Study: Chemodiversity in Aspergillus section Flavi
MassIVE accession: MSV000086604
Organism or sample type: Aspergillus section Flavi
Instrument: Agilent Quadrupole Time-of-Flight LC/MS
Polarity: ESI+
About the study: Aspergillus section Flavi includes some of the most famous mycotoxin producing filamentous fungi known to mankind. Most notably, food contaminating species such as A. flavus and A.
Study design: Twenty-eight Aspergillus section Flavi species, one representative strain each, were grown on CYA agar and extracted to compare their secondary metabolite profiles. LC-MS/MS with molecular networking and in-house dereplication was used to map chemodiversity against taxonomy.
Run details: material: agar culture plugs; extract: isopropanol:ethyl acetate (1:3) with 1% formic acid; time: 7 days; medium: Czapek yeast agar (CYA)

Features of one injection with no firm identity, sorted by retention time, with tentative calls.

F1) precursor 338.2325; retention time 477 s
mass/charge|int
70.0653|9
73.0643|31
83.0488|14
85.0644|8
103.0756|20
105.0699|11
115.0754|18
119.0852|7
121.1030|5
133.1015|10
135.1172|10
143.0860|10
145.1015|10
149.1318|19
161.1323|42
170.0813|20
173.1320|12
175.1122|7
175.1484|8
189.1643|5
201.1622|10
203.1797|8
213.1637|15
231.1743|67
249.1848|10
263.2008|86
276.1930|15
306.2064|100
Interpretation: Tentatively Restricticin, CCCC=CC=CC=C(C)C1OCC(C)C(OC)C1OC(=O)CN (C19H31NO4, [M+H]+).
Peaks:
- 306.2064 C18H28NO3+
- 263.2008 C17H27O2+
- 249.1848 C16H25O2+
- 231.1743 C16H23O+
- 213.1637 C16H21+
- 203.1797 C15H23+
- 201.1622 C15H21+
- 175.1484 C13H19+
- 175.1122 C12H15O+
- 173.1320 C13H17+
- 170.0813 C8H12NO3+
- 161.1323 C12H17+
- 149.1318 C11H17+
- 145.1015 C11H13+
- 143.0860 C11H11+
- 135.1172 C10H15+
- 133.1015 C10H13+
- 119.0852 C9H11+
- 115.0754 C6H11O2+
- 105.0699 C8H9+
- 103.0756 C5H11O2+
- 85.0644 C5H9O+
- 83.0488 C5H7O+
- 73.0643 C4H9O+
- 70.0653 C4H8N+
Structure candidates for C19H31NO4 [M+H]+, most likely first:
- Restricticin, CCCC=CC=CC=C(C)C1OCC(C)C(OC)C1OC(=O)CN: 60%
- CCCC=CC=CC=C(C)C1OCC(C)C(OC)C1NCC(=O)O: 9%
- other: 31%

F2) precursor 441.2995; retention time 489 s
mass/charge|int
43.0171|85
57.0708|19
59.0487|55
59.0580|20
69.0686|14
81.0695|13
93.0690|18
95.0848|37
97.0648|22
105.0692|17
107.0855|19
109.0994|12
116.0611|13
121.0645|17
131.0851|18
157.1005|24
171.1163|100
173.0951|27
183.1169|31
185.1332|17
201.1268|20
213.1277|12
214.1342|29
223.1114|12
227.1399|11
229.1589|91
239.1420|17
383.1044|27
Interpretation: Best ion formula, uncertain: C28H41O4+.
Peaks:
- 239.1420 C17H19O+
- 229.1589 C16H21O+
- 223.1114 C16H15O+
- 214.1342 C15H18O+•
- 213.1277 C15H17O+
- 201.1268 C14H17O+
- 183.1169 C14H15+
- 173.0951 C12H13O+
- 171.1163 C13H15+
- 157.1005 C12H13+
- 131.0851 C10H11+
- 121.0645 C8H9O+
- 116.0611 C9H8+•
- 107.0855 C8H11+
- 105.0692 C8H9+
- 97.0648 C6H9O+
- 95.0848 C7H11+
- 93.0690 C7H9+
- 81.0695 C6H9+
- 59.0487 C3H7O+
- 43.0171 C2H3O+

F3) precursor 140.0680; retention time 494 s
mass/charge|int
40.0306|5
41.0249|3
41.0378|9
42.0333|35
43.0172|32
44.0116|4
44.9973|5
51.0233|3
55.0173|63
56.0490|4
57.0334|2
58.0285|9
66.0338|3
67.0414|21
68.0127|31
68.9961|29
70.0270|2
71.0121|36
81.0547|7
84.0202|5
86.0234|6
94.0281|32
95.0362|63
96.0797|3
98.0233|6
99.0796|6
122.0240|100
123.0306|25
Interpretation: Best ion formula, uncertain: C5H11NNaO2+. A better scan would help confirm this.

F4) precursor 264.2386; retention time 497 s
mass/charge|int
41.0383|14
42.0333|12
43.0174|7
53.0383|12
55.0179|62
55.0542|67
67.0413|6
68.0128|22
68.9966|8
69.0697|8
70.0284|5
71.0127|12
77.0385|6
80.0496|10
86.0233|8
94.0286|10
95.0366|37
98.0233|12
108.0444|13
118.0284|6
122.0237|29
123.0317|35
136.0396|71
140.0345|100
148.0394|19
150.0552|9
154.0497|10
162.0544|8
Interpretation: By mass alone: 55.0542 C4H7+, 55.0179 C3H3O+, 53.0383 C4H5+, 43.0174 C2H3O+, 42.0333 C2H4N+, 41.0383 C3H5+. No confident formula. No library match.

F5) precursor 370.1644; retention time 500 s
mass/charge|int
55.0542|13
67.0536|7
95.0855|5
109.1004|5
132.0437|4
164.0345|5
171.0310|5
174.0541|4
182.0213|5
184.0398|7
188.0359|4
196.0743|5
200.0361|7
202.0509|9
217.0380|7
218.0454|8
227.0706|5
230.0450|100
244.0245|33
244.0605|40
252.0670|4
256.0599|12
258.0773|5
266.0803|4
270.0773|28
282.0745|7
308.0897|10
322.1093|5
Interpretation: Best ion formula, uncertain: C21H24NO5+.
Peaks:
- 308.0897 C18H14NO4+
- 282.0745 C16H12NO4+
- 266.0803 C16H12NO3+
- 256.0599 C14H10NO4+
- 244.0605 C13H10NO4+
- 230.0450 C12H8NO4+
- 227.0706 C14H11O3+
- 196.0743 C13H10NO+
- 164.0345 C8H6NO3+
- 132.0437 C8H6NO+
- 109.1004 C8H13+
- 95.0855 C7H11+
- 67.0536 C5H7+
- 55.0542 C4H7+

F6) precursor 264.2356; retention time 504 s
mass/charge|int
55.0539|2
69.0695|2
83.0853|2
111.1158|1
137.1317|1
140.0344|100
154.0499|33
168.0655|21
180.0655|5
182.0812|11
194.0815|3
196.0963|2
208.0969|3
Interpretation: No confident formula. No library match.

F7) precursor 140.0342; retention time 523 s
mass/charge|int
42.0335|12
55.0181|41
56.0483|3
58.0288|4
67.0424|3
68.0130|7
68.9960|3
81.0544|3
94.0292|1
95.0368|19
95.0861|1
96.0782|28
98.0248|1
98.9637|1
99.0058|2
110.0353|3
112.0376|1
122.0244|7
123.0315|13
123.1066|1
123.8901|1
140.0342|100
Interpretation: C6H6NO3+; most likely C6H5NO3 as [M+H]+. No structure assigned.
Peaks:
- 140.0342 C6H6NO3+ precursor
- 123.0315 C6H5NO2+•
- 95.0368 C5H5NO+•
- 68.9960 C3HO2+
- 68.0130 C3H2NO+
- 58.0288 C2H4NO+
- 55.0181 C3H3O+
- 42.0335 C2H4N+
Structure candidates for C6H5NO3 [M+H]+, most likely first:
- 5-hydroxyiminocyclohex-2-ene-1,4-dione, O=C1C=CC(=O)C(=NO)C1: 15%
- O=c1ccn(O)ccc1=O (in silico): 3%
- other: 82%

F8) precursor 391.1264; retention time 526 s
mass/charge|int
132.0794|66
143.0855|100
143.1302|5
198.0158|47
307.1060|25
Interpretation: C20H20N2NaO5+; most likely C20H20N2O5 as [M+Na]+. No structure assigned. This ion alone may not settle the call.
Peaks:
- 307.1060 C18H15N2O3+
- 198.0158 C9H5NNaO3+
- 143.0855 C11H11+
- 132.0794 C9H10N+

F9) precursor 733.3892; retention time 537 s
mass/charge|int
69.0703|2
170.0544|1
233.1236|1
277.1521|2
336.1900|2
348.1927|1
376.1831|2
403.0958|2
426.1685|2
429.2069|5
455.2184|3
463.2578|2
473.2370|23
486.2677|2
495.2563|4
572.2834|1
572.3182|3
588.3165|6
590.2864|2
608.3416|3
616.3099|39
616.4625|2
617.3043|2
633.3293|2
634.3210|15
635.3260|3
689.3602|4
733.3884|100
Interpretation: [M+Na]+ of C37H54N6O8; probably Aspergillicin C, CCC(C)C1NC(=O)C(NC(C)=O)C(C)OC(=O)C(C(C)C)NC(=O)C(Cc2ccccc2)N(C)C(=O)C2CCCN2C(=O)C2CCCN2C1=O or a near isomer.
Peaks:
- 733.3884 C37H54N6NaO8+ precursor
- 689.3602 C35H50N6NaO7+
- 336.1900 C17H26N3O4+
- 69.0703 C5H9+
Structure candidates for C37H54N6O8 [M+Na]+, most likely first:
- Aspergillicin C, CCC(C)C1NC(=O)C(NC(C)=O)C(C)OC(=O)C(C(C)C)NC(=O)C(Cc2ccccc2)N(C)C(=O)C2CCCN2C(=O)C2CCCN2C1=O: 73%
- other: 27%

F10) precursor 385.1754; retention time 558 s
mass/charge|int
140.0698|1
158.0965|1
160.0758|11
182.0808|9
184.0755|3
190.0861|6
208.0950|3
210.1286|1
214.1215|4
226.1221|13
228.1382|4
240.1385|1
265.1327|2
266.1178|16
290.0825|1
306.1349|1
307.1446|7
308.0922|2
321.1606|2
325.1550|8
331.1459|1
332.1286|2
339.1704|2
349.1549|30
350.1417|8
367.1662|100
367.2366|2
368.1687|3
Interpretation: C21H25N2O5+; most likely C21H24N2O5 as [M+H]+. No structure assigned.

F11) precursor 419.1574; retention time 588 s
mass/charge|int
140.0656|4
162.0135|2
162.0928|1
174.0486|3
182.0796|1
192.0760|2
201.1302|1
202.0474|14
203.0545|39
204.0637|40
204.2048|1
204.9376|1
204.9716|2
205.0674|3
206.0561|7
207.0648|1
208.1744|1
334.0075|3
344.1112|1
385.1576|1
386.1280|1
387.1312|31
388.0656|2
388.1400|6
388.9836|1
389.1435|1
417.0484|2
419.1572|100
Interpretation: C22H24N2NaO5+; most likely C22H24N2O5 as [M+Na]+. No structure assigned.
Peaks:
- 419.1572 C22H24N2NaO5+ precursor
- 387.1312 C21H20N2NaO4+
- 206.0561 C12H9NNaO+
- 203.0545 C9H10NNaO3+•
- 202.0474 C9H9NNaO3+

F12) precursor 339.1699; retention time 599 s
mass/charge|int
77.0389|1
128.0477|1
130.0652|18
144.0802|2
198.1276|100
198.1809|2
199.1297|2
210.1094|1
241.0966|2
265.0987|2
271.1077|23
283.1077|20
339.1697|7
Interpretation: [M+H]+ of C20H22N2O3, probably CC(=O)C1=C(O)C(Cc2c[nH]c3cccc(CC=C(C)C)c23)N=C1O.
Peaks:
- 339.1697 C20H23N2O3+ precursor
- 283.1077 C16H15N2O3+ (*Cc1cccc2[nH]cc(CC3N=C(O)C(C(C)=O)=C3O)c12)
- 271.1077 C15H15N2O3+ (*c1cccc2[nH]cc(CC3N=C(O)C(C(C)=O)=C3O)c12)
- 198.1276 C14H16N+ (*Cc1c[nH]c2cccc(CC=C(C)C)c12)
- 130.0652 C9H8N+ indolylmethyl (quinolinium)
Structure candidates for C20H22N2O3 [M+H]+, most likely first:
- CC(=O)C1=C(O)C(Cc2c[nH]c3cccc(CC=C(C)C)c23)N=C1O: 71%
- other: 29%

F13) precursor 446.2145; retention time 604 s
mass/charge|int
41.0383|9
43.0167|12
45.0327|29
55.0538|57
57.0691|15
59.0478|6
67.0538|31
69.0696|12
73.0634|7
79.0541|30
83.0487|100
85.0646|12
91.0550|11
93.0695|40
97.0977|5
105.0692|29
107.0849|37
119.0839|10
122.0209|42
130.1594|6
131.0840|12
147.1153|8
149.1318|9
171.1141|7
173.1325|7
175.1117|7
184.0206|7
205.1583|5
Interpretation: By mass alone: 173.1325 C13H17+, 149.1318 C11H17+, 107.0849 C8H11+, 105.0692 C8H9+, 93.0695 C7H9+, 85.0646 C5H9O+, 83.0487 C5H7O+, 79.0541 C6H7+, 69.0696 C5H9+, 67.0538 C5H7+, 57.0691 C4H9+, 55.0538 C4H7+, 45.0327 C2H5O+, 41.0383 C3H5+. Formula candidates: C22H33NNaO7+ (83% of fragment height). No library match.

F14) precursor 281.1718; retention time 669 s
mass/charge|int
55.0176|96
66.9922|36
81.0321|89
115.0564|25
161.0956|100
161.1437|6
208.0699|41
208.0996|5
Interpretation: By mass alone: 55.0176 C3H3O+. No confident formula. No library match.

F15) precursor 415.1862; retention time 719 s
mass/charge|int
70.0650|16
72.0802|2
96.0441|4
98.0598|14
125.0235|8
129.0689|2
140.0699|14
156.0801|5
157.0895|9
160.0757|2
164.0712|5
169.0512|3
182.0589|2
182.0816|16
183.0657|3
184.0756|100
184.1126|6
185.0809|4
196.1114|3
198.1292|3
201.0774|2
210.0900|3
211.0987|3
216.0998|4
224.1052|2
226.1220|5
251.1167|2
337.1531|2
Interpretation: By mass alone: 125.0235 C6H5O3+, 98.0598 C5H8NO+, 70.0650 C4H8N+. No confident formula. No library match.

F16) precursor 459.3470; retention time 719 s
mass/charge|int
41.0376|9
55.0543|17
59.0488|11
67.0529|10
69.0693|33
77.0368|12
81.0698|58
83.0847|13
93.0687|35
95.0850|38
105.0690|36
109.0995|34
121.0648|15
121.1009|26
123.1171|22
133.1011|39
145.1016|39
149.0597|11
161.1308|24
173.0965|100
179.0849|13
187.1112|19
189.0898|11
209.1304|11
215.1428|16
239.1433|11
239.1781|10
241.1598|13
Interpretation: C29H47O4+; most likely C29H46O4 as [M+H]+. No structure assigned.
Peaks:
- 239.1781 C18H23+
- 239.1433 C17H19O+
- 215.1428 C15H19O+
- 189.0898 C12H13O2+
- 187.1112 C13H15O+
- 179.0849 C14H11+
- 173.0965 C12H13O+
- 149.0597 C9H9O2+
- 145.1016 C11H13+
- 133.1011 C10H13+
- 123.1171 C9H15+
- 121.1009 C9H13+
- 121.0648 C8H9O+
- 105.0690 C8H9+
- 95.0850 C7H11+
- 93.0687 C7H9+
- 83.0847 C6H11+
- 81.0698 C6H9+
- 69.0693 C5H9+
- 59.0488 C3H7O+
- 55.0543 C4H7+
- 41.0376 C3H5+

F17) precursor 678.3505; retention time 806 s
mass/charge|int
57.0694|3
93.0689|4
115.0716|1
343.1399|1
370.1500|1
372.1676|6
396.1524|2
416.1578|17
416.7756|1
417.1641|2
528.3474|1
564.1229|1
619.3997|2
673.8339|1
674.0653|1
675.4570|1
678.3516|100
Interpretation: By mass alone: 93.0689 C7H9+, 57.0694 C4H9+. No confident formula. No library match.

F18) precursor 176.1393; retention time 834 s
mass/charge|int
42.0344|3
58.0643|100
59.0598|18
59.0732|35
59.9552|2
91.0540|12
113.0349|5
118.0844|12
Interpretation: Best ion formula, uncertain: C7H18N3O2+. A better scan would help confirm this.
Peaks:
- 59.0598 C2H7N2+
- 58.0643 C3H8N+

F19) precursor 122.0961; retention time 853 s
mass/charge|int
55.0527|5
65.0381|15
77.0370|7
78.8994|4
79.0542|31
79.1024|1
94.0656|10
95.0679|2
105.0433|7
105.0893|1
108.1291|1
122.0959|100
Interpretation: Tentatively N,N-Dimethylaniline, CN(C)c1ccccc1 (C8H11N, [M+H]+).
Peaks:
- 122.0959 C8H12N+ precursor
- 94.0656 C6H8N+
- 79.0542 C6H7+
- 65.0381 C5H5+
Structure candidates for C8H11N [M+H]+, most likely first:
- N,N-Dimethylaniline, CN(C)c1ccccc1: 56%
- other: 44%
